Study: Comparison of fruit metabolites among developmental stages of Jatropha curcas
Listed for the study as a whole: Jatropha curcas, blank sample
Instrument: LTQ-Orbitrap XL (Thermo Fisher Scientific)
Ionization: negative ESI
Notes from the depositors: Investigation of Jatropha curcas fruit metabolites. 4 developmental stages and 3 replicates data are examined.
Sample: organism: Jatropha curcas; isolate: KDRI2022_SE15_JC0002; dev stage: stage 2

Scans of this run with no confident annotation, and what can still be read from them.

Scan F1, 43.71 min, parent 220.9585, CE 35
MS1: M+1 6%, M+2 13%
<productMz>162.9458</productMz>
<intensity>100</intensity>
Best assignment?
The ion is C8H5Cl2O3-. The selected precursor is its M+2 isotope peak.

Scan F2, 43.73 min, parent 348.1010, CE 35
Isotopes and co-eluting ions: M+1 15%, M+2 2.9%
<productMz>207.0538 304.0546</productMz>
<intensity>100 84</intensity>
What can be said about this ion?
Tentatively Ampicillin, CC1(C)SC2C(NC(=O)C(N)c3ccccc3)C(=O)N2C1C(=O)O or a related isomer (C16H19N3O4S, [M-H]-). This scan alone may not settle the call. Confidence 0.56.
Possible structures for C16H19N3O4S [M-H]- (probability): Ampicillin, CC1(C)SC2C(NC(=O)C(N)c3ccccc3)C(=O)N2C1C(=O)O (56%); CC1(C)SC2CN(NC(=O)Cc3ccccc3)C(=O)N2C1C(=O)O (6%); Penicillin T, CC1(C)SC2C(NC(=O)Cc3ccc(N)cc3)C(=O)N2C1C(=O)O (6%); cephradine, CC1=C(C(=O)O)N2C(=O)C(NC(=O)C(N)C3=CCC=CC3)C2SC1 (4%); other (28%)

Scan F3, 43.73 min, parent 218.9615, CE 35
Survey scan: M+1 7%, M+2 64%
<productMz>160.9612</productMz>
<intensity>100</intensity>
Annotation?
The ion is C8H5Cl2O3-. Some main peaks are unassigned, so the spectrum may be mixed.

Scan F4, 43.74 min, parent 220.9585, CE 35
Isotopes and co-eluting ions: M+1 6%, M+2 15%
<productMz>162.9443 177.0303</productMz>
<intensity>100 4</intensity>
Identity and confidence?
Tentative composition C8H5Cl2O3-. The selected precursor is its M+2 isotope peak.

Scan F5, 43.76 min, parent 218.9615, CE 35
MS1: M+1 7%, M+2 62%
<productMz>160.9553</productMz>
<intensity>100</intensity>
<assignment>"C6H3Cl2O- loss of C2H2O2"</assignment>
Which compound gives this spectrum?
The ion is C8H5Cl2O3-. Confidence 1.00.

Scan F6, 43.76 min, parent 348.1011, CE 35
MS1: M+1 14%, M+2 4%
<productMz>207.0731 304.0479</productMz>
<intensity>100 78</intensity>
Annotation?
Tentatively Ampicillin, CC1(C)SC2C(NC(=O)C(N)c3ccccc3)C(=O)N2C1C(=O)O or a related isomer (C16H19N3O4S, [M-H]-). This scan alone may not settle the call. Confidence 0.56.
Possible structures for C16H19N3O4S [M-H]- (probability): Ampicillin, CC1(C)SC2C(NC(=O)C(N)c3ccccc3)C(=O)N2C1C(=O)O (56%); CC1(C)SC2CN(NC(=O)Cc3ccccc3)C(=O)N2C1C(=O)O (6%); Penicillin T, CC1(C)SC2C(NC(=O)Cc3ccc(N)cc3)C(=O)N2C1C(=O)O (6%); cephradine, CC1=C(C(=O)O)N2C(=O)C(NC(=O)C(N)C3=CCC=CC3)C2SC1 (4%); other (28%)

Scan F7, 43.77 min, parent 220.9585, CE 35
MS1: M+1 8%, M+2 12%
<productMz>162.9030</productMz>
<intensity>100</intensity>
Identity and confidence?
Tentative composition C8H5Cl2O3-. The selected precursor is its M+2 isotope peak.

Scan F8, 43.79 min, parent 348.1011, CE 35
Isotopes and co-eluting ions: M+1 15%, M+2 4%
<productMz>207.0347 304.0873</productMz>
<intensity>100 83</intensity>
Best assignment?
Tentatively Ampicillin, CC1(C)SC2C(NC(=O)C(N)c3ccccc3)C(=O)N2C1C(=O)O or a related isomer (C16H19N3O4S, [M-H]-). This scan alone may not settle the call. Confidence 0.56.
Possible structures for C16H19N3O4S [M-H]- (probability): Ampicillin, CC1(C)SC2C(NC(=O)C(N)c3ccccc3)C(=O)N2C1C(=O)O (56%); CC1(C)SC2CN(NC(=O)Cc3ccccc3)C(=O)N2C1C(=O)O (6%); Penicillin T, CC1(C)SC2C(NC(=O)Cc3ccc(N)cc3)C(=O)N2C1C(=O)O (6%); cephradine, CC1=C(C(=O)O)N2C(=O)C(NC(=O)C(N)C3=CCC=CC3)C2SC1 (4%); other (28%)
